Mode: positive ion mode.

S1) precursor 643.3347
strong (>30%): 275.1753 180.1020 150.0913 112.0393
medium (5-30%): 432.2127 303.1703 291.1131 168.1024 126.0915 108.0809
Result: Low-mass fragments fit 112.0393 C5H6NO2+, 108.0809 C7H10N+. No confident formula. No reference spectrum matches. Eluted at 3.8 min.

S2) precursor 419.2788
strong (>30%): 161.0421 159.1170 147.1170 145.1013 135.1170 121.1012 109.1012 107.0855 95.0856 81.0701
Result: Likely formula C25H38O5 ([M+H]+, ion C25H39O5+). Confidence 0.83. Eluted at 3.8 min.
Peak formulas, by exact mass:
  159.1170 C12H15+
  147.1170 C11H15+
  145.1013 C11H13+
  135.1170 C10H15+
  109.1012 C8H13+
  107.0855 C8H11+
  95.0856 C7H11+
  81.0701 C6H9+

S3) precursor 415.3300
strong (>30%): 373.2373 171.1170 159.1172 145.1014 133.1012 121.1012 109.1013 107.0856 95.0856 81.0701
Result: Low-mass fragments fit 171.1170 C13H15+, 159.1172 C12H15+, 145.1014 C11H13+, 133.1012 C10H13+, 109.1013 C8H13+, 107.0856 C8H11+, 95.0856 C7H11+, 81.0701 C6H9+. No confident formula. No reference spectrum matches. Eluted at 3.8 min.

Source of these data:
Species: Rattus norvegicus
Instrument: Q Exactive
Material: feces
Project: ONR RatStudy
